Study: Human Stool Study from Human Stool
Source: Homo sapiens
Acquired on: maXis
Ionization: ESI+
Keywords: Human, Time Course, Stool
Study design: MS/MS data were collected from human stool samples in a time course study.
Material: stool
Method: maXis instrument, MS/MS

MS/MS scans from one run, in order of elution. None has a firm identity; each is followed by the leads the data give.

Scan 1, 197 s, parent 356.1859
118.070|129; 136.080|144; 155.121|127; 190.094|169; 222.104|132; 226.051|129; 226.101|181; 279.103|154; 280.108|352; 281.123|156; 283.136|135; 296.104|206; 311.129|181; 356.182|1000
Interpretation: Best ion formula, uncertain: C21H26NO4+.

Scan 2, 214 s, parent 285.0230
92.051|189; 93.054|24; 108.046|1000; 109.049|103; 130.019|145; 131.024|13; 132.016|54; 156.013|889 "C6H6NO2S+ (piece *S(=O)(=O)c1ccc(N)cc1)"; 157.015|66; 158.007|49; 184.077|25; 219.046|18; 225.972|11; 285.024|27 "C10H10ClN4O2S+ (precursor)"
Interpretation: Likely Sulfachloropyridazine, Nc1ccc(S(=O)(=O)Nc2ccc(Cl)nn2)cc1 (C10H9ClN4O2S, [M+H]+). (p = 0.84).
Ranked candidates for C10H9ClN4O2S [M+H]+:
  Sulfachloropyridazine, Nc1ccc(S(=O)(=O)Nc2ccc(Cl)nn2)cc1 (0.84)
  Sulfaclozine, Nc1ccc(S(=O)(=O)Nc2cncc(Cl)n2)cc1 (0.06)
  something else (0.10)

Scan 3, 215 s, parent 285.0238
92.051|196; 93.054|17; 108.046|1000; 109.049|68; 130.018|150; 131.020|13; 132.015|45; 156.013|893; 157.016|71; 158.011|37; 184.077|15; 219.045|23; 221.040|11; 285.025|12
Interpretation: Likely Sulfachloropyridazine, Nc1ccc(S(=O)(=O)Nc2ccc(Cl)nn2)cc1 (C10H9ClN4O2S, [M+H]+).

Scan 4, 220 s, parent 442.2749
107.052|144; 156.012|53; 205.134|214 "C12H17N2O+"; 206.119|1000 "C12H16NO2+"; 207.121|170; 220.135|59 "C13H18NO2+"; 223.151|61; 276.209|108 "C16H26N3O+"; 277.193|196; 277.241|55; 278.199|79; 294.220|188; 425.250|68; 442.275|318 "C25H36N3O4+ (precursor)"
Interpretation: Ion C25H36N3O4+, likely [M+H]+ of C25H35N3O4; structure open. (p = 0.84).
Ranked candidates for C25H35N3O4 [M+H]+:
  NCCCCN(CCCNC(=O)CCc1ccc(O)cc1)C(=O)CCc1ccc(O)cc1 (in silico) (0.11)
  O=C(CCc1ccc(O)cc1)NCCCCNCCCNC(=O)CCc1ccc(O)cc1 (in silico) (0.05)
  something else (0.84)

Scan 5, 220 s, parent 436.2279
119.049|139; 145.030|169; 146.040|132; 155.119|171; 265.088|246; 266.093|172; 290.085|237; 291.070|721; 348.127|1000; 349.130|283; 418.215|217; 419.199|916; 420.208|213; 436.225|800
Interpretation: Ion C25H30N3O4+, likely [M+H]+ of C25H29N3O4; structure open.

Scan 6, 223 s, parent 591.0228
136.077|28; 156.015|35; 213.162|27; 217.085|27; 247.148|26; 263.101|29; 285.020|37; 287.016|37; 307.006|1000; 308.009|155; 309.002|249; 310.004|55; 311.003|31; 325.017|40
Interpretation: The ion is C20H18Cl2N8NaO4S2+. A better scan would help confirm this. (p = 0.92)

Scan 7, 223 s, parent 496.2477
147.047|161; 149.061|145 "C9H9O2+"; 161.060|191 "C10H9O2+"; 175.041|377 "C10H7O3+"; 191.038|244; 232.099|124 "C13H14NO3+"; 309.078|174 "C18H13O5+"; 325.107|179 "C19H17O5+"; 351.092|270; 358.995|153; 408.147|1000 "C23H22NO6+ loss of C4H12N2"; 409.151|306; 479.228|189; 496.249|833 "C27H34N3O6+ (precursor)"
Interpretation: Ion C27H34N3O6+, likely [M+H]+ of C27H33N3O6; structure open. A better scan would help confirm this. (p = 0.72).
Ranked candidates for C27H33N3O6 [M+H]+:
  COc1ccc2cc1Oc1cc(cc(OC)c1O)C=CC(=O)NCCCCNCCCNC(=O)C=C2 (0.05)
  COc1cc2cc(OC)c1C=CC(=O)NCCCCNCCCNC(=O)C=Cc1ccc(O)c(c1)O2 (0.03)
  COc1cc2ccc1Oc1cc(cc(OC)c1O)C=CC(=O)NCCCCNCCCNC(=O)C=C2 (in silico) (0.03)
  something else (0.89)

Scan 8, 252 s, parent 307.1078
124.079|82; 126.090|58; 130.064|51 "C9H8N+"; 136.076|297 "C8H10NO+"; 138.092|193; 142.066|71 "C10H8N+"; 152.076|50; 164.070|384 "C9H10NO2+"; 165.072|93; 167.059|77; 170.057|68; 261.103|1000 "C17H13N2O+ loss of CH2O2"; 262.105|249; 307.108|275 "C18H15N2O3+ (precursor)"
Interpretation: Ion C18H15N2O3+, likely [M+H]+ of C18H14N2O3; structure open. (p = 0.81)

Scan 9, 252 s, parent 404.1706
149.059|1000 "C9H9O2+"; 151.041|104 "C8H7O3+"; 160.079|123; 177.055|466 "C10H9O3+"; 178.059|117; 193.049|224 "C10H9O4+"; 205.048|278 "C11H9O4+"; 207.062|109; 238.105|176; 250.111|134; 313.107|283 "C18H17O5+ loss of C3H9NO2"; 314.108|133; 341.101|103 "C19H17O6+ loss of C2H9NO"; 388.170|101
Interpretation: Best ion formula, uncertain: C21H26NO7+. (p = 0.80)

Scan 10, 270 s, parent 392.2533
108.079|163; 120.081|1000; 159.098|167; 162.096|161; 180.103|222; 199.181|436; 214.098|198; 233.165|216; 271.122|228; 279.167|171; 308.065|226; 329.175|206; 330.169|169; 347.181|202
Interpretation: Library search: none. Candidate ion formulas, none certain: C21H34N3O4+, score 0.09.

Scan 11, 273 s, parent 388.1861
133.066|786 "C9H9O+"; 149.057|205 "C4H9N2O4+"; 151.038|185 "C8H7O3+"; 163.073|224 "C5H11N2O4+"; 165.058|185; 179.071|196 "C10H11O3+"; 191.071|1000 "C11H11O3+"; 218.994|245; 221.090|207 "C11H13N2O3+"; 233.083|305 "C13H13O4+"; 250.119|200 "C12H16N3O3+"; 353.152|222 "C20H21N2O4+ loss of H2O + NH3"; 371.161|293 "C20H23N2O5+ loss of NH3"; 388.183|758 "C20H26N3O5+ (precursor)"
Interpretation: Best ion formula, uncertain: C20H26N3O5+. (p = 0.57)

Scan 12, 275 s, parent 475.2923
120.081|297 "C8H10N+"; 123.081|152 "C8H11O+"; 129.053|133; 161.000|138; 176.108|147 "C11H14NO+"; 219.152|278 "C13H19N2O+"; 229.156|1000 "C11H21N2O3+"; 229.187|138; 230.154|268 "C15H20NO+"; 239.080|131; 245.074|140; 339.215|152; 359.267|183; 473.205|143
Interpretation: Ion C25H39N4O5+, likely [M+H]+ of C25H38N4O5; structure open. A better scan would help confirm this. (p = 0.88).
Ranked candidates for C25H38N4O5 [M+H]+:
  CCC(C)C(NC(=O)C1CCCN1C(=O)C(Cc1ccccc1)NC(=O)C(N)C(C)C)C(=O)O (in silico) (0.10)
  CC(C)CC(NC(=O)C1CCCN1C(=O)C(Cc1ccccc1)NC(=O)C(N)C(C)C)C(=O)O (in silico) (0.04)
  something else (0.86)

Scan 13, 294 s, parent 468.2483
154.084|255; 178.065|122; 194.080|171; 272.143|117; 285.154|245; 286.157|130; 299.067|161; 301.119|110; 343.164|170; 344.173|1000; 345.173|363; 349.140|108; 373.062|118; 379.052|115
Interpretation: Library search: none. Candidate ion formulas, none certain: C26H34N3O5+, score 0.14.

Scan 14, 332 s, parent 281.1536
105.071|359 "C8H9+"; 107.050|371 "C7H7O+"; 119.084|90 "C9H11+"; 132.064|76; 133.066|1000 "C9H9O+"; 134.070|129; 145.065|136 "C10H9O+"; 145.104|73; 146.070|104; 147.081|597 "C10H11O+"; 149.022|107; 161.100|339; 173.095|113 "C12H13O+"; 187.111|116 "C13H15O+ loss of C6H6O"
Interpretation: Best ion formula, uncertain: C19H21O2+. (p = 0.80)

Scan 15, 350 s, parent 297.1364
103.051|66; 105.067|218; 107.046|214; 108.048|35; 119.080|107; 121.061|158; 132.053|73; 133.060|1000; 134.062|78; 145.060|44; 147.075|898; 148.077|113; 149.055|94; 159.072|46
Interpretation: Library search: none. Formula: undetermined. By mass alone: 147.075 C5H11N2O3+, 119.080 C4H11N2O2+.

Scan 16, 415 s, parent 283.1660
105.070|46 "C8H9+"; 107.049|1000 "C7H7O+"; 108.051|133; 109.051|29; 133.064|207 "C9H9O+"; 147.078|159; 148.082|32; 150.011|27; 162.018|33; 177.058|49; 187.024|32; 189.130|59; 215.000|28; 220.881|30
Interpretation: Best ion formula, uncertain: C19H23O2+. A better scan would help confirm this. (p = 0.87)

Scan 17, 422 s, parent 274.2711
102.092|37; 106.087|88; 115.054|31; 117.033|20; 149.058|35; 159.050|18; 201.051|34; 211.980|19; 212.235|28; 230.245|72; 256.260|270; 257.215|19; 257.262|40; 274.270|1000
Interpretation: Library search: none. Formula: undetermined. Precursor loses H2O to 256.260.

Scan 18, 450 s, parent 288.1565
117.031|98; 135.043|1000 "C8H7O2+"; 136.043|108; 138.091|750 "C8H12NO+"; 145.022|140; 149.060|141 "C9H9O2+"; 152.104|124; 161.055|159; 177.052|173; 183.077|100; 203.174|99; 229.131|100; 231.173|99; 288.156|311 "C17H22NO3+ (precursor)"
Interpretation: Tentatively Piperanine, O=C(C=CCCc1ccc2c(c1)OCO2)N1CCCCC1 (C17H21NO3, [M+H]+). (p = 0.56).
Ranked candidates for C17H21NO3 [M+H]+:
  Piperanine, O=C(C=CCCc1ccc2c(c1)OCO2)N1CCCCC1 (0.56)
  something else (0.44)

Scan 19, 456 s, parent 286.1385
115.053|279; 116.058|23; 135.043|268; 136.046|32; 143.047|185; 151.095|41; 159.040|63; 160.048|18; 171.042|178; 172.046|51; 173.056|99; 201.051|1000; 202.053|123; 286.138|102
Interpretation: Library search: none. Candidate ion formulas, none certain: C12H20N3O5+, score 0.15.

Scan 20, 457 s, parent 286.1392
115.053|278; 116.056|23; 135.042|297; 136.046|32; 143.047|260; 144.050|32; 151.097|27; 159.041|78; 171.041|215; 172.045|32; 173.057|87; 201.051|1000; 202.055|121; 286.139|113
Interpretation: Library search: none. Candidate ion formulas, none certain: C12H20N3O5+, score 0.25.

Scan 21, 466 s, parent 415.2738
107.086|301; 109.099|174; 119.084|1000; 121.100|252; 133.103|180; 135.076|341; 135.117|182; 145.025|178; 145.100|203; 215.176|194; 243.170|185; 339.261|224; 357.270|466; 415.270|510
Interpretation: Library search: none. Formula: undetermined. By mass alone: 135.117 C10H15+.

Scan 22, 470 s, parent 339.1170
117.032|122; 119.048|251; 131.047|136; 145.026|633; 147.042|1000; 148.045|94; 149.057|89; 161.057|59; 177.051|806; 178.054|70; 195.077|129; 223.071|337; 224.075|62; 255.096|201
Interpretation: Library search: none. Candidate ion formulas, none certain: C15H19N2O7+, score 0.29.

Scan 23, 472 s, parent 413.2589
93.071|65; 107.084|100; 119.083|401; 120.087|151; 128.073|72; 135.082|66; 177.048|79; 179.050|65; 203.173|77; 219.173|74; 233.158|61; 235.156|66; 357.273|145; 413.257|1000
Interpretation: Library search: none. Formula: undetermined. By mass alone: 93.071 C7H9+.

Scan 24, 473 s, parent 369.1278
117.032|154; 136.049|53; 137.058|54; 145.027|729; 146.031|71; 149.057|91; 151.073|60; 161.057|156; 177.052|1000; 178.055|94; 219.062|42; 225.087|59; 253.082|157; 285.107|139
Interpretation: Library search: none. Candidate ion formulas, none certain: C16H21N2O8+, score 0.14.

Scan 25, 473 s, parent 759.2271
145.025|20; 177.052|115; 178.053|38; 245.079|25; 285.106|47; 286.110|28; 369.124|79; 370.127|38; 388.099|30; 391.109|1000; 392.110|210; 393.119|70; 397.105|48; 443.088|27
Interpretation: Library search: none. Candidate ion formulas, none certain: C32H43N2O17S+, score 0.14.

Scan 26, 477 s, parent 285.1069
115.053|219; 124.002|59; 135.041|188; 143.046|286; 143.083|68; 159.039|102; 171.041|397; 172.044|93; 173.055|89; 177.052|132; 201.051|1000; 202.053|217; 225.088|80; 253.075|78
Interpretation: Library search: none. Candidate ion formulas, none certain: C12H17N2O6+, score 0.28.

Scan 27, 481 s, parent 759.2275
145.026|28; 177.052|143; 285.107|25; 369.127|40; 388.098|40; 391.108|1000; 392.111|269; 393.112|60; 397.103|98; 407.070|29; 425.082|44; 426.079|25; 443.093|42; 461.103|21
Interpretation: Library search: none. Candidate ion formulas, none certain: C32H43N2O17S+, score 0.10.

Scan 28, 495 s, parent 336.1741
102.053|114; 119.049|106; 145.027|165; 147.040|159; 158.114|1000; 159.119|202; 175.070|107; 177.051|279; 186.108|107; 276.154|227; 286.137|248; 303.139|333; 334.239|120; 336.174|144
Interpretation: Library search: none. Formula: undetermined. Precursor loses C2H4O2 to 276.154. By mass alone: 102.053 C4H8NO2+.

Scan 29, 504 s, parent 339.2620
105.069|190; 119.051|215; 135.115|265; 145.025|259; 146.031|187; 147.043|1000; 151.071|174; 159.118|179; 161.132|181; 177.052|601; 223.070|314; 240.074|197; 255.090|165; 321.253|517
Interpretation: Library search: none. Formula: undetermined. Precursor loses H2O to 321.253.
